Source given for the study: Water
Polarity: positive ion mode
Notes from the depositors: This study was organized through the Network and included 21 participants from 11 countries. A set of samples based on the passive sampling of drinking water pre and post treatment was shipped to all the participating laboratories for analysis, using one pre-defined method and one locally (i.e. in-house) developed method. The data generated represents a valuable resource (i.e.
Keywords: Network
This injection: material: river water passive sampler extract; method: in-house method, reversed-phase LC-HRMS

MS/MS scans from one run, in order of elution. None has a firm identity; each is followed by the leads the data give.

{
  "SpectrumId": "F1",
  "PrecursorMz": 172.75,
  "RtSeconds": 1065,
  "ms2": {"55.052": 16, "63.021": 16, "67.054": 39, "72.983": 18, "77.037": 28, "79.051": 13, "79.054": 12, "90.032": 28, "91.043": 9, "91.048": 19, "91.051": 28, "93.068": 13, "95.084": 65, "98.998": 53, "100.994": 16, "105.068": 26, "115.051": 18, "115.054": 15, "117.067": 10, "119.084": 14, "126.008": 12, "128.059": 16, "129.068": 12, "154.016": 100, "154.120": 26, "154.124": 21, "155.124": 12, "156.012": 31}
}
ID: No formula scored well. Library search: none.

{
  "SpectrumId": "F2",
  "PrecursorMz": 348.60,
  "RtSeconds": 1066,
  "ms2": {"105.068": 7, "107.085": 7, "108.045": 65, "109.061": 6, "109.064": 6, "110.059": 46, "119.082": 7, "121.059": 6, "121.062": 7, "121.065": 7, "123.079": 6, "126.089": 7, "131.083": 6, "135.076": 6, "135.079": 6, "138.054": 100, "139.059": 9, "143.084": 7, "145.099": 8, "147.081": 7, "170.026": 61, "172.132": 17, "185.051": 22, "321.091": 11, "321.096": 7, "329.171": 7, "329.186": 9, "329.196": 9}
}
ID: Small ions: 121.065 C8H9O+, 108.045 C6H6NO+. No formula scored well. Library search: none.

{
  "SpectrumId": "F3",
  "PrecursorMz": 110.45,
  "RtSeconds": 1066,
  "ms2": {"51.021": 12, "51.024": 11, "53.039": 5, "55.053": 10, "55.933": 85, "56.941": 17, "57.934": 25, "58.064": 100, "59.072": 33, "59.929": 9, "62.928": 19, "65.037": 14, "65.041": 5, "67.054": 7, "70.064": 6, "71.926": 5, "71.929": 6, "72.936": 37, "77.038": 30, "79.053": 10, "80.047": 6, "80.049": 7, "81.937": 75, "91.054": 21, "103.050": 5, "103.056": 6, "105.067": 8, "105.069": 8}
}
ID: No formula scored well. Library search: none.

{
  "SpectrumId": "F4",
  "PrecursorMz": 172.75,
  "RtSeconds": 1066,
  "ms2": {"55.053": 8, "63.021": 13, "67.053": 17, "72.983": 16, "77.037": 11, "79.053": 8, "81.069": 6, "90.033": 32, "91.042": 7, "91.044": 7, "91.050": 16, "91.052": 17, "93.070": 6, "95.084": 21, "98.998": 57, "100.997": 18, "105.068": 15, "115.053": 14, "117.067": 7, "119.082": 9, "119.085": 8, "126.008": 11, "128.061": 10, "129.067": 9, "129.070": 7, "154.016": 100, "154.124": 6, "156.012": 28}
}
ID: No formula scored well. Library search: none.

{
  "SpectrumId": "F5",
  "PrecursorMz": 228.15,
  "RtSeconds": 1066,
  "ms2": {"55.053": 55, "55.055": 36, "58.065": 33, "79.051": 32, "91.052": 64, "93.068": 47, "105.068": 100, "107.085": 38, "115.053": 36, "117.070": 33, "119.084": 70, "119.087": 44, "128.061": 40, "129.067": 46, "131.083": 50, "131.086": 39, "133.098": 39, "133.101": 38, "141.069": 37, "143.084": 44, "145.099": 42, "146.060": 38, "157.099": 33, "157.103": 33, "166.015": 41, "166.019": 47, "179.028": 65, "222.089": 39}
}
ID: Small ions: 117.070 C9H9+, 58.065 C3H8N+. No formula scored well. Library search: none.

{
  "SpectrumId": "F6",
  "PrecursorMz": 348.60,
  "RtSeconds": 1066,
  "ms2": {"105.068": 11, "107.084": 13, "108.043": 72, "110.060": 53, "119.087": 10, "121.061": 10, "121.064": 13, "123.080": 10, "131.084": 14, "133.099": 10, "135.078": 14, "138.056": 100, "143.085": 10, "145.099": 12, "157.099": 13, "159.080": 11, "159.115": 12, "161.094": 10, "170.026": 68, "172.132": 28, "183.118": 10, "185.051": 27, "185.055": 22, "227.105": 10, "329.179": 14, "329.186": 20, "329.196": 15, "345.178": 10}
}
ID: Small ions: 138.056 C7H8NO2+, 123.080 C8H11O+, 110.060 C6H8NO+. No formula scored well. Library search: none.

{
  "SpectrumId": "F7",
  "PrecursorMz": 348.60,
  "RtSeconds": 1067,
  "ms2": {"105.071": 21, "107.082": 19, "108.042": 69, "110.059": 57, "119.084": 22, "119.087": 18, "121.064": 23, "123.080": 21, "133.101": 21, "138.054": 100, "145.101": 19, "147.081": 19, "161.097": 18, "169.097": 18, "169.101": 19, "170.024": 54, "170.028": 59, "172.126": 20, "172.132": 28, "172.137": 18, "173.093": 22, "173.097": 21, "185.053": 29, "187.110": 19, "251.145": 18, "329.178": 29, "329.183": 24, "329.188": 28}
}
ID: Small ions: 123.080 C8H11O+, 107.082 C3H11N2O2+. No formula scored well. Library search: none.

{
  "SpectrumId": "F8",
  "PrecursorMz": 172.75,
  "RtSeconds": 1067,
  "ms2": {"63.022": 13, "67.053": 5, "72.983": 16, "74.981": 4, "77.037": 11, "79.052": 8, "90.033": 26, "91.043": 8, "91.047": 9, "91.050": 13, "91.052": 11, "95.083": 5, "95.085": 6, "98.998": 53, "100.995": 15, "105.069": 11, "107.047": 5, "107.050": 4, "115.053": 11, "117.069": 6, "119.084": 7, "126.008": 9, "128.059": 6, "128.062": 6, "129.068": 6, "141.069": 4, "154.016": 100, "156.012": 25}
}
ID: No formula scored well. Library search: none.

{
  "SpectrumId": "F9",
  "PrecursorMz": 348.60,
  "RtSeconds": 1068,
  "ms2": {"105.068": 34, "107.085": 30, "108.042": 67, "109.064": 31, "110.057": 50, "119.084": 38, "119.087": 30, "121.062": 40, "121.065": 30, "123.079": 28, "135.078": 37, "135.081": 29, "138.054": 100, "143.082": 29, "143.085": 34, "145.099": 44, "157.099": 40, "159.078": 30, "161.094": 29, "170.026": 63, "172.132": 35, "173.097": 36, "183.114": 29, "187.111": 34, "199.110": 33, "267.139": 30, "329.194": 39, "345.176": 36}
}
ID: Small ions: 135.081 C9H11O+, 121.065 C8H9O+. No formula scored well. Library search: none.

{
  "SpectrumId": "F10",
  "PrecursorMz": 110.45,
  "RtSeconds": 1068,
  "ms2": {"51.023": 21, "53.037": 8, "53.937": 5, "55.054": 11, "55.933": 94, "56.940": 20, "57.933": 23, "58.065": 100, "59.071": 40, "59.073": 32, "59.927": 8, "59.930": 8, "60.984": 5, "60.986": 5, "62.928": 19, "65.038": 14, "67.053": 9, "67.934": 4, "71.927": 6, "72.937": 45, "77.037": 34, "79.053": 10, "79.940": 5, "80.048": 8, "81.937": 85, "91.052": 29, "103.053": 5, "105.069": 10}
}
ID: No formula scored well. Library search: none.

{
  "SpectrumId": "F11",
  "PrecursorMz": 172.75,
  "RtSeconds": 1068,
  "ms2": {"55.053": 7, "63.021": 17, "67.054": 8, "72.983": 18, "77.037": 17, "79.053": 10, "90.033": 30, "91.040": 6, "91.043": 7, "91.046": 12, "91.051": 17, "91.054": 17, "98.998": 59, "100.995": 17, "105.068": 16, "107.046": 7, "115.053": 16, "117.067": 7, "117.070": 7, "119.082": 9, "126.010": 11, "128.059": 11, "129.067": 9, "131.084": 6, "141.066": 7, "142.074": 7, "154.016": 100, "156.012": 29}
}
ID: No formula scored well. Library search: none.

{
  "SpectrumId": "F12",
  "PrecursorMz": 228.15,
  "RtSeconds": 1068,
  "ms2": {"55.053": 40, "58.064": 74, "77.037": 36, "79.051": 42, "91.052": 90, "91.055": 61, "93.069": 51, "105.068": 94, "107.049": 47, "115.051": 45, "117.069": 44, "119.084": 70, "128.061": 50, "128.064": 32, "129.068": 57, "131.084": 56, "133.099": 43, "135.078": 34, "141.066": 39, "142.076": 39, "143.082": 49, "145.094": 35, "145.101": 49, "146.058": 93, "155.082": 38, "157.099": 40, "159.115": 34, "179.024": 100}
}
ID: No formula scored well. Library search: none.

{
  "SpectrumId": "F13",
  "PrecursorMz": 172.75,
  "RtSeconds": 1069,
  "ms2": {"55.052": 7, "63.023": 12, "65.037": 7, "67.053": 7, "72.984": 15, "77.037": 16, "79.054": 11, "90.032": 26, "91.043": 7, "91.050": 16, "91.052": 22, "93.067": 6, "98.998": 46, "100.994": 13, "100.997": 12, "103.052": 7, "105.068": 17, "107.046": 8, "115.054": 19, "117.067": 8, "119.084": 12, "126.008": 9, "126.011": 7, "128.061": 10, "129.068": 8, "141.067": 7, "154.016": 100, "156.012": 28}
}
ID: No formula scored well. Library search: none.

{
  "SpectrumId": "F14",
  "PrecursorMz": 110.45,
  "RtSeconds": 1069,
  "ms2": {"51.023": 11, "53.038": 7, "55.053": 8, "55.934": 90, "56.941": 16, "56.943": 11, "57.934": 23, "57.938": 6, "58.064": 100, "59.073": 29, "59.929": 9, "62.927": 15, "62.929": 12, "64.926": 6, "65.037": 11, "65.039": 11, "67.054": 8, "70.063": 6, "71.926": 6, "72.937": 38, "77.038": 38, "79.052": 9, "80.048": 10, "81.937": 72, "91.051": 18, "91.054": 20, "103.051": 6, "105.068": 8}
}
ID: No formula scored well. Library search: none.

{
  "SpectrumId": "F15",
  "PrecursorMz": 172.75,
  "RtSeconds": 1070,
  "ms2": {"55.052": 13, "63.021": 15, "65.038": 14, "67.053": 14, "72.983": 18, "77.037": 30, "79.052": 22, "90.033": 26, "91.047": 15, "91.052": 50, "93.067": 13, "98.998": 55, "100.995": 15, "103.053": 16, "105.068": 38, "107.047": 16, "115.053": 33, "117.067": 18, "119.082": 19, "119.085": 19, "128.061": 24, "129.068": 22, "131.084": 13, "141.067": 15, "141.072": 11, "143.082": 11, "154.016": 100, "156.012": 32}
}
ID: No formula scored well. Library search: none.

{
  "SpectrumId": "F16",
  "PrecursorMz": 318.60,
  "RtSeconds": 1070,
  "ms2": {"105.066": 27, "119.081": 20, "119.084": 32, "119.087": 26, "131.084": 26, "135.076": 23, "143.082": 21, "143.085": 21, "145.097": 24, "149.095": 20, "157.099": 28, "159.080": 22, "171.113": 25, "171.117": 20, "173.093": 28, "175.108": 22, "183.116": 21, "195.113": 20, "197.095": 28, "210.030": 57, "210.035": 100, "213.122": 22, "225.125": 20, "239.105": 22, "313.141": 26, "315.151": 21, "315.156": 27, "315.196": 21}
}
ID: No formula scored well. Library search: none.

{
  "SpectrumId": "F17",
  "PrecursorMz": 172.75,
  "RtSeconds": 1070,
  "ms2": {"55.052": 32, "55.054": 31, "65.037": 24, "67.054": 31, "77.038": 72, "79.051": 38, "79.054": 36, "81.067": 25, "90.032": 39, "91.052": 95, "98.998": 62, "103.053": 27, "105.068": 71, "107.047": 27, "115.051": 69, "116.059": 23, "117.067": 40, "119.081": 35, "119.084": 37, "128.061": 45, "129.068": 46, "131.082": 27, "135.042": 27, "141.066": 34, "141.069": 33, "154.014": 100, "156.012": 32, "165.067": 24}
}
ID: No formula scored well. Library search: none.

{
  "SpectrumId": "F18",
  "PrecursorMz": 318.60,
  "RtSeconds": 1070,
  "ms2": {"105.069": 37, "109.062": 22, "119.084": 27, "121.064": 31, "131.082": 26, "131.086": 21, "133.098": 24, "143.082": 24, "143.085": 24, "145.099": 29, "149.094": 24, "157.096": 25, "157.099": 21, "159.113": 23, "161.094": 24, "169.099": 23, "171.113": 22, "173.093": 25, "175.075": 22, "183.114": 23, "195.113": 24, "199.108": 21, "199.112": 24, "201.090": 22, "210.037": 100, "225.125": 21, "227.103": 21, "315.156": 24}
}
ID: No formula scored well. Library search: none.

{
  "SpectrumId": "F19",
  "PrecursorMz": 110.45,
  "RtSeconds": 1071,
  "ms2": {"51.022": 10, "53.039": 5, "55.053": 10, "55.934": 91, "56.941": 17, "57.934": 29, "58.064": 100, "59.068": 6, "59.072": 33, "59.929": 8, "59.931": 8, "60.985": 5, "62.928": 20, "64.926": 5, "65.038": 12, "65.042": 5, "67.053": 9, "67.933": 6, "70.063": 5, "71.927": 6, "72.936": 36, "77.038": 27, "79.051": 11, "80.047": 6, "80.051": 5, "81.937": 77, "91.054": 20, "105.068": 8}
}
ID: No formula scored well. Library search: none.
